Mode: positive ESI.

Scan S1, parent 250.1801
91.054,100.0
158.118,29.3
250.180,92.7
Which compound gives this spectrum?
Ion C15H24NO2+, likely [M+H]+ of C15H23NO2; structure open. Observed at 7.8 min.
Fragment ions: 91.054 C7H7+; 158.118 C8H16NO2+ (C7H8 lost); 250.180 precursor

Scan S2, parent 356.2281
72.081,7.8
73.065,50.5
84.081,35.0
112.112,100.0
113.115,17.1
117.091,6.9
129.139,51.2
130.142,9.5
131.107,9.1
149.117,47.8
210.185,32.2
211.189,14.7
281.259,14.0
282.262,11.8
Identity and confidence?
Small ions: 149.117 C7H17O3+, 131.107 C7H15O2+, 129.139 C7H17N2+, 117.091 C6H13O2+, 112.112 C7H14N+, 84.081 C5H10N+, 73.065 C4H9O+, 72.081 C4H10N+. No confident formula. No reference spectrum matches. Observed at 7.9 min.

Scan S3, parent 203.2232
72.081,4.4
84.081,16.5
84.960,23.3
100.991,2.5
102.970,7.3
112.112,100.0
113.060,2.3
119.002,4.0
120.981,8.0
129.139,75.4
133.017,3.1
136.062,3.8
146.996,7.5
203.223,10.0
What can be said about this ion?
Tentative composition C10H27N4+. The call may need more than this one scan. Some main peaks are unassigned, so the spectrum may be mixed. Observed at 7.8 min.

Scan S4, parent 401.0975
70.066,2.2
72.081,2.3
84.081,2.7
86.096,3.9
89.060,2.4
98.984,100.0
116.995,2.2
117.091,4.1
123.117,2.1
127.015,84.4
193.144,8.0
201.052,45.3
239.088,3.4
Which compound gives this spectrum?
Tentative composition C10H27O12P2+. Observed at 8.0 min.
Chance of each structure for C5H13O6P [2M+H]+: 2,3-dihydroxypropyl ethyl hydrogen phosphate, CCOP(=O)(O)OCC(O)CO 0.30; 1,3-dihydroxypropan-2-yl ethyl hydrogen phosphate, CCOP(=O)(O)OC(CO)CO 0.19; not listed 0.51
Fragment ions: 98.984 H4O4P+; 117.091 C6H13O2+; 127.015 C2H8O4P+; 193.144 C9H21O4+; 201.052 C5H14O6P+

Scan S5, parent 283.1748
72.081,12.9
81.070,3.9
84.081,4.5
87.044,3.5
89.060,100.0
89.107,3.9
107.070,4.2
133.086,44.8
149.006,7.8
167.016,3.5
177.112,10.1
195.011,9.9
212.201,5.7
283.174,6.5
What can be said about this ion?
[M+H]+ of C12H26O7, probably Hexaethylene glycol, OCCOCCOCCOCCOCCOCCO. Likely class: Organooxygen compounds. Observed at 7.9 min.
Chance of each structure for C12H26O7 [M+H]+: Hexaethylene glycol, OCCOCCOCCOCCOCCOCCO 0.90; not listed 0.10
Fragment ions: 89.060 C4H9O2+ from *CCOCCO; 107.070 C4H11O3+ from *OCCOCCO; 133.086 C6H13O3+ from *CCOCCOCCO; 177.112 C8H17O4+ from *CCOCCOCCOCCO; 283.174 precursor

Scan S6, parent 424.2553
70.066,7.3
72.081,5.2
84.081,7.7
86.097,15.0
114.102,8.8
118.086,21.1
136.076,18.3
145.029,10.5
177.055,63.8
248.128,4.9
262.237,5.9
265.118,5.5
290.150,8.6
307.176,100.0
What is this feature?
Tentative composition C20H34N5O5+. This ion alone may not settle the call. Observed at 7.9 min.
Fragment ions: 70.066 C4H8N+; 72.081 C4H10N+; 84.081 C5H10N+; 86.097 C5H12N+; 114.102 C5H12N3+; 118.086 C5H12NO2+; 136.076 C8H10NO+; 145.029 C9H5O2+; 177.055 C10H9O3+; 248.128 C14H18NO3+; 265.118 C13H17N2O4+; 290.150 C15H20N3O3+; 307.176 C15H23N4O3+

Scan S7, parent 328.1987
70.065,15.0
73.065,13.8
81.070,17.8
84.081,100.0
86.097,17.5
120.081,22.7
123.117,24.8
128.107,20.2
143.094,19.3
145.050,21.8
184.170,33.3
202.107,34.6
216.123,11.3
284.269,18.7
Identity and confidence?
Small ions: 128.107 C7H14NO+, 123.117 C9H15+, 120.081 C8H10N+, 86.097 C5H12N+, 84.081 C5H10N+, 81.070 C6H9+, 73.065 C4H9O+, 70.065 C4H8N+. No confident formula. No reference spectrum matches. Observed at 7.9 min.

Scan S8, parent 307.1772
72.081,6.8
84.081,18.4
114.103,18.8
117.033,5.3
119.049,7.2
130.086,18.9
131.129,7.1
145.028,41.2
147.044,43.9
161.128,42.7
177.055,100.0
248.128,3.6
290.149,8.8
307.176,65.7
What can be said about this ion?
Tentatively Feruloyl agmatine, COc1cc(C=CC(=O)NCCCCNC(=N)N)ccc1O (C15H22N4O3, [M+H]+). Observed at 7.8 min.
Chance of each structure for C15H22N4O3 [M+H]+: Feruloyl agmatine, COc1cc(C=CC(=O)NCCCCNC(=N)N)ccc1O 0.67; COc1cc(C=CC(=O)NC(N)=NCCCCN)ccc1O 0.06; not listed 0.27
Fragment ions: 72.081 C4H10N+; 84.081 C5H10N+; 114.103 C5H12N3+; 117.033 C8H5O+; 119.049 C8H7O+; 130.086 C6H12NO2+; 131.129 C5H15N4+; 145.028 C9H5O2+; 147.044 C9H7O2+; 161.128 C7H17N2O2+; 177.055 C10H9O3+; 290.149 C15H20N3O3+ (NH3 lost); 307.176 precursor

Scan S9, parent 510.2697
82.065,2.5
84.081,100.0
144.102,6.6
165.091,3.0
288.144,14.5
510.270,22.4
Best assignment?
Tentative composition C26H40NO9+. This ion alone may not settle the call. Observed at 7.9 min.
Fragment ions: 84.081 C5H10N+; 144.102 C7H14NO2+; 288.144 C13H22NO6+; 510.270 precursor

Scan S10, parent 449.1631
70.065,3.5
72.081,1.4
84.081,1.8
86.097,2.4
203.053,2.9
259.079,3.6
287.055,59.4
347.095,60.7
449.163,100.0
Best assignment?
Ion C17H30NaO12+, likely [M+Na]+ of C17H30O12; structure open. Observed at 7.8 min.
Chance of each structure for C17H30O12 [M+Na]+: CCC(C)C(=O)OC1OC(COC2OC(CO)C(O)C(O)C2O)C(O)C(O)C1O 0.17; CC(C)CC(=O)OC1OC(COC2OC(CO)C(O)C(O)C2O)C(O)C(O)C1O 0.14; not listed 0.69
Fragment ions: 203.053 C6H12NaO6+; 259.079 C9H16NaO7+; 347.095 C12H20NaO10+; 449.163 precursor

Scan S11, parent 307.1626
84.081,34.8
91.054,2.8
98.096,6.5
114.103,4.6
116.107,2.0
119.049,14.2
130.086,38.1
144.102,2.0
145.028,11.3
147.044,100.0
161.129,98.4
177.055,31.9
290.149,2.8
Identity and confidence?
Tentative composition C14H24N2NaO4+. This ion alone may not settle the call. Observed at 7.9 min.
Fragment ions: 84.081 C5H10N+; 98.096 C6H12N+; 119.049 C8H7O+; 130.086 C6H12NO2+; 145.028 C9H5O2+; 147.044 C9H7O2+; 161.129 C7H17N2O2+

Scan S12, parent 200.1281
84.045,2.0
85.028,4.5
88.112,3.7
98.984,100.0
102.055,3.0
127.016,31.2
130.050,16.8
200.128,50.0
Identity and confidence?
Tentative composition C10H18NO3+. This ion alone may not settle the call. Some main peaks are unassigned, so the spectrum may be mixed. Observed at 7.9 min.

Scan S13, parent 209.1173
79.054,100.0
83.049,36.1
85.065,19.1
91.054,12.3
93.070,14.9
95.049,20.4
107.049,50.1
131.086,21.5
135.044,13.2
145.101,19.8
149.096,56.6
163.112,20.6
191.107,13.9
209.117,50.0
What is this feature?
[M+H-H2O]+ of C12H18O4; a weak lead is 12-hydroxyjasmonic acid, O=C(O)CC1CCC(=O)C1CC=CCCO or something close to it. Observed at 8.0 min.
Chance of each structure for C12H18O4 [M+H-H2O]+: 12-hydroxyjasmonic acid, O=C(O)CC1CCC(=O)C1CC=CCCO 0.22; 4'-hydroxyjasmonic acid, CC(O)C=CCC1C(=O)CCC1CC(=O)O 0.06; not listed 0.72
Fragment ions: 79.054 C6H7+; 83.049 C5H7O+; 85.065 C5H9O+; 91.054 C7H7+; 93.070 C7H9+; 95.049 C6H7O+; 107.049 C7H7O+; 131.086 C10H11+ (C2H6O3 lost); 135.044 C8H7O2+ (C4H10O lost); 145.101 C11H13+ (CH2O2 + H2O lost); 149.096 C10H13O+ (C2H4O2 lost); 163.112 C11H15O+ (CH2O2 lost); 191.107 C12H15O2+ (H2O lost); 209.117 precursor

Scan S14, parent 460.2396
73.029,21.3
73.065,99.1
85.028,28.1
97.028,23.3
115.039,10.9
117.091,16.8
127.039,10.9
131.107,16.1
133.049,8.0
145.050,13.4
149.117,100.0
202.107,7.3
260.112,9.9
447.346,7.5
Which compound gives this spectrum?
Tentative composition C18H38NO12+. Observed at 7.8 min.
Fragment ions: 73.029 C3H5O2+; 73.065 C4H9O+; 85.028 C4H5O2+; 97.028 C5H5O2+; 115.039 C5H7O3+; 117.091 C6H13O2+; 127.039 C6H7O3+; 131.107 C7H15O2+; 133.049 C5H9O4+; 145.050 C6H9O4+; 149.117 C7H17O3+; 202.107 C9H16NO4+

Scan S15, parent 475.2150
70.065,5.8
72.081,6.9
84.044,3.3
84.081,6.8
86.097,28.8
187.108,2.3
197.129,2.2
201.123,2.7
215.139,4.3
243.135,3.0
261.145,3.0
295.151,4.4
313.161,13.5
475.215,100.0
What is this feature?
Neutral losses: C6H10O5 to 313.161, C6H12O6 to 295.151. Small ions: 86.097 C5H12N+, 84.081 C5H10N+, 84.044 C4H6NO+, 72.081 C4H10N+, 70.065 C4H8N+. Formula candidates: C17H35N2O13+, score 0.19. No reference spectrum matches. Observed at 7.9 min.

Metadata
Organism: Solanum lycopersicum
Mass spectrometer: Q Exactive
Study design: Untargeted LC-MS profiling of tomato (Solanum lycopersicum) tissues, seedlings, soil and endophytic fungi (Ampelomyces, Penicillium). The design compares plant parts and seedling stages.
Extract: methanol-water (1:1)
Time: 1 days post planting
Material: Seedling
Method: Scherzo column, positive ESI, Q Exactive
Project: Tomato Endophyte Positive Mode
Repository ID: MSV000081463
